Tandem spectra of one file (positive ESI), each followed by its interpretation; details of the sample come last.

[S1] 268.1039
136.0613 / 100 = C5H6N5+ protonated adenine
137.0454 / 56 = C5H5N4O+
268.1038 / 36 = C10H14N5O4+ precursor
Identity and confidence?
Likely Adenosine, Nc1ncnc2c1ncn2C1OC(CO)C(O)C1O (C10H13N5O4, [M+H]+). Likely class: Purine nucleosides. RT = 0.5 min.
Structure candidates for C10H13N5O4 [M+H]+, most likely first: Adenosine, Nc1ncnc2c1ncn2C1OC(CO)C(O)C1O (76%); other (24%)

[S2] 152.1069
89.0569 / 7
119.0155 / 7
119.0334 / 6
121.0644 / 100 = C8H9O+
122.0686 / 8
123.0208 / 5
125.9730 / 6
127.0051 / 6
129.0285 / 9
135.0284 / 11
136.9953 / 5
150.0753 / 4
What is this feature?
Ion formula C9H14NO+; adduct and structure open. A better scan would help confirm this. RT = 0.6 min

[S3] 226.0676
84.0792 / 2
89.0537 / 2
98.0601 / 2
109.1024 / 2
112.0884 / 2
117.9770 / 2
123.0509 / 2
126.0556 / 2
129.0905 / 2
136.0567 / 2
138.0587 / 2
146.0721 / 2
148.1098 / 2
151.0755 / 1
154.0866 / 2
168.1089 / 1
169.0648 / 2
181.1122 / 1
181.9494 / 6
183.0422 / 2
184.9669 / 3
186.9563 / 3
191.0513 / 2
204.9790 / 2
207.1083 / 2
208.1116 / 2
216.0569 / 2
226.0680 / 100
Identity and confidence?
Ion formula probably C8H13NNaO5+. This ion alone may not settle the call. RT = 0.6 min

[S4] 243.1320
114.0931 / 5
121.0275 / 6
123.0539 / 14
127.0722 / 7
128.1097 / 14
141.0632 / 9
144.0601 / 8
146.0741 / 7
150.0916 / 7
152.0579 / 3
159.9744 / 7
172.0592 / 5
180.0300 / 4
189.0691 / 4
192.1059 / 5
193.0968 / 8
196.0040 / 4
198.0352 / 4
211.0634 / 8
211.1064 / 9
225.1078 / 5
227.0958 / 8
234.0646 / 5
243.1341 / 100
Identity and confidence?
Neutral losses: CH4O to 211.1064. RT = 0.7 min

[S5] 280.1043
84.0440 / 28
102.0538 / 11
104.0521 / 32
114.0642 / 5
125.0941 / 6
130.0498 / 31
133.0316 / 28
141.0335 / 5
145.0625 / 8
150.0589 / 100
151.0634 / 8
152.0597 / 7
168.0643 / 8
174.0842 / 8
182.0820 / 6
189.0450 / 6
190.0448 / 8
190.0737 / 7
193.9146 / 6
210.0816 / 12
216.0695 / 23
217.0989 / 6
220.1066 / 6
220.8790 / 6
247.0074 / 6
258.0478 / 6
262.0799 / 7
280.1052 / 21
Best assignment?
By mass alone: 130.0498 C5H8NO3+, 84.0440 C4H6NO+. RT = 0.7 min

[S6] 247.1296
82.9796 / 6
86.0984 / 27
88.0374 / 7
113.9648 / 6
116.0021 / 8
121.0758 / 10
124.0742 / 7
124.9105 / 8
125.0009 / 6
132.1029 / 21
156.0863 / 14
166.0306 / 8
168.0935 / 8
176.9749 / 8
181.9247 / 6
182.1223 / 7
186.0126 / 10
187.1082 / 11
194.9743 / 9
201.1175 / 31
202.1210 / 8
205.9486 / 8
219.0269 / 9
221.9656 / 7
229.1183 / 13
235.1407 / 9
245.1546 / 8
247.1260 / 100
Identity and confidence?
Neutral losses: H2O to 229.1183, C2H4O2 to 187.1082. RT = 1.1 min

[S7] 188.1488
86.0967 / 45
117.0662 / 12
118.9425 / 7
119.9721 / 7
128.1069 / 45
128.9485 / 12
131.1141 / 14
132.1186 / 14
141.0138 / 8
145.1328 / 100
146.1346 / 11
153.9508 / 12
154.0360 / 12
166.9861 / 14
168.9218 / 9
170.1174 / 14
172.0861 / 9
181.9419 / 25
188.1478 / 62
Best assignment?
By mass alone: 86.0967 C5H12N+. RT = 1.5 min

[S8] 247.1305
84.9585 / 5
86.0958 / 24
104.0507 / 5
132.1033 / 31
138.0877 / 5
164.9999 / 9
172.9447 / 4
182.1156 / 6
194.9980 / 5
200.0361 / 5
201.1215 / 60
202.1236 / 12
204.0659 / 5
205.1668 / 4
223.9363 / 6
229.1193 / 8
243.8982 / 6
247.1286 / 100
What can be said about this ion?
Neutral losses: H2O to 229.1193. By mass alone: 86.0958 C5H12N+. RT = 1.6 min

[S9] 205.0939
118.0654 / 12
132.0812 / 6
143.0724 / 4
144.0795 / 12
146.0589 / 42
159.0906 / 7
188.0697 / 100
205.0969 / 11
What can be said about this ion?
Unassigned. RT = 1.8 min

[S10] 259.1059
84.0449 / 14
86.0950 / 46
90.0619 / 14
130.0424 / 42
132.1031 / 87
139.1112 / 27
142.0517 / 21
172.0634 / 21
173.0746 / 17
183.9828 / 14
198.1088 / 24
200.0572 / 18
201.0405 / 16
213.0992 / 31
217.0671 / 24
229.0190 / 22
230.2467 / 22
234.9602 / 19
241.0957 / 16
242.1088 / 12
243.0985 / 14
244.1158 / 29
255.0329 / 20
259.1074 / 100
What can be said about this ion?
Neutral losses: H2O to 241.0957, CH2O2 to 213.0992. By mass alone: 139.1112 C9H15O+. RT = 1.9 min

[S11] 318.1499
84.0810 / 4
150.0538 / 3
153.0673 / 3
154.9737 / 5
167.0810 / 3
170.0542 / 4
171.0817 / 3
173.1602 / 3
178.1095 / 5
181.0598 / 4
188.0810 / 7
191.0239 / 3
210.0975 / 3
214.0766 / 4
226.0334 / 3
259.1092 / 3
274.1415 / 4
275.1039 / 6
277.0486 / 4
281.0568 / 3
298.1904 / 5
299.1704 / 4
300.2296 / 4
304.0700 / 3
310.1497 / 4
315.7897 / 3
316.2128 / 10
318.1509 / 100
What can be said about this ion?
By mass alone: 84.0810 C5H10N+. RT = 2.2 min

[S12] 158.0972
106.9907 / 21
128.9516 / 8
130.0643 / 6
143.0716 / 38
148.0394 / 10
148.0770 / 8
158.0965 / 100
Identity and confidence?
Ion formula C11H12N+; adduct and structure open. A better scan would help confirm this. RT = 2.3 min

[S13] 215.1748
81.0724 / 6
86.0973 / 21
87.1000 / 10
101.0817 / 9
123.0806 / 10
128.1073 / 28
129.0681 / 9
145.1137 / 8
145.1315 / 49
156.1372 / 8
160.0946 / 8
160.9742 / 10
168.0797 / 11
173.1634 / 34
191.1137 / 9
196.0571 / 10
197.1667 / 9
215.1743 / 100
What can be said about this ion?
Likely formula C11H22N2O2 ([M+H]+, ion C11H23N2O2+). RT = 2.5 min

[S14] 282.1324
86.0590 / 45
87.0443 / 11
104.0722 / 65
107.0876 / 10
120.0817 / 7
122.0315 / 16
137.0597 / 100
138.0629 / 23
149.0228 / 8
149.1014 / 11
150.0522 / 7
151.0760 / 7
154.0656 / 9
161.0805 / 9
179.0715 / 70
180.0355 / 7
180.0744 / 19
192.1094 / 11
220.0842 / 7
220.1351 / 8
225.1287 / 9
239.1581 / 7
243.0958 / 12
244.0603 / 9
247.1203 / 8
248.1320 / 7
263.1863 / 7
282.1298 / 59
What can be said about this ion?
By mass alone: 137.0597 C8H9O2+, 87.0443 C4H7O2+, 86.0590 C4H8NO+. RT = 2.5 min

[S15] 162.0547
106.0666 / 3
116.0026 / 7
116.0502 / 9
117.0543 / 4
118.0657 / 83 = C8H8N+
139.0275 / 4
139.9840 / 4
144.0439 / 23 = C9H6NO+
145.0847 / 4
162.0545 / 100 = C9H8NO2+ precursor
What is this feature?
Tentatively Indole-3-carboxylic acid, O=C(O)c1c[nH]c2ccccc12 (C9H7NO2, [M+H]+). Likely class: Indoles and derivatives. A better scan would help confirm this. RT = 3.0 min.
Structure candidates for C9H7NO2 [M+H]+, most likely first: Indole-3-carboxylic acid, O=C(O)c1c[nH]c2ccccc12 (55%); Indole-2-carboxylic acid, O=C(O)c1cc2ccccc2[nH]1 (3%); other (42%)

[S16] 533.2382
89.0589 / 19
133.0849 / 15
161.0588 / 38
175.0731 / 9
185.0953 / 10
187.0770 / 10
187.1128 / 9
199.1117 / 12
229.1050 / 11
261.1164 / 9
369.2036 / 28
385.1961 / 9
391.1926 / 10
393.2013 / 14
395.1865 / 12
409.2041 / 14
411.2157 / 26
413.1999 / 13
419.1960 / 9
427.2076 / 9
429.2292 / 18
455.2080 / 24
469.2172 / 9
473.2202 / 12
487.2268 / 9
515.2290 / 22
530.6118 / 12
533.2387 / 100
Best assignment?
Ion formula probably C28H37O10+. A better scan would help confirm this. RT = 3.6 min

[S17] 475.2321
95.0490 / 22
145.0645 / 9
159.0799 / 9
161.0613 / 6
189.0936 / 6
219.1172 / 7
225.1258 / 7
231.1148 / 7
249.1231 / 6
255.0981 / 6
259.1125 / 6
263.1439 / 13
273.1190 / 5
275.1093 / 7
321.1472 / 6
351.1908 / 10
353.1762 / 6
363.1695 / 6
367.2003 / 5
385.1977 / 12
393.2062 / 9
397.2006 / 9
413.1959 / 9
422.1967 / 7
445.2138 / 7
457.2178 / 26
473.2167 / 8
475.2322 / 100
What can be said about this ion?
Ion formula probably C26H35O8+. RT = 3.6 min

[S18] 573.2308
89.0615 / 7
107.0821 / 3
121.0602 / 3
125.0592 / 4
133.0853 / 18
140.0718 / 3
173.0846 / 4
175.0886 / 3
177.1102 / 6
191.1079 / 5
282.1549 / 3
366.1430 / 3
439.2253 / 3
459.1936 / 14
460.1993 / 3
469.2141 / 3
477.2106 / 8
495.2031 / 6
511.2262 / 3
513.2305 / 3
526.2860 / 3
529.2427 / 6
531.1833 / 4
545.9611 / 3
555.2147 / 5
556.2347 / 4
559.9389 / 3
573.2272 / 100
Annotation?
Neutral losses: C3H6 to 531.1833. By mass alone: 133.0853 C6H13O3+, 125.0592 C7H9O2+. RT = 3.6 min

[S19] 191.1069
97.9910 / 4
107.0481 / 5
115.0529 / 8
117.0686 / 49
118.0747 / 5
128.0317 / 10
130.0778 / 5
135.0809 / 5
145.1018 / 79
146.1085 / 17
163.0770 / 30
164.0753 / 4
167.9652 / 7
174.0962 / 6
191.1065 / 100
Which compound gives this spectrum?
Ion formula C12H15O2+; adduct and structure open. A better scan would help confirm this. RT = 3.7 min

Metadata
Organism: Homo sapiens
MS platform: maXis
Preparation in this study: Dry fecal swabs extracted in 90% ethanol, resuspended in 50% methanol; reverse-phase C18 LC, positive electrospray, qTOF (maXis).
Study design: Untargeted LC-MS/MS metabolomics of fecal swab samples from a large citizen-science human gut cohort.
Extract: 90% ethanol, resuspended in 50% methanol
Material: feces
Clinical group: unhealthy (not otherwise specified)
Dataset: AmericanGut3K dataset
MassIVE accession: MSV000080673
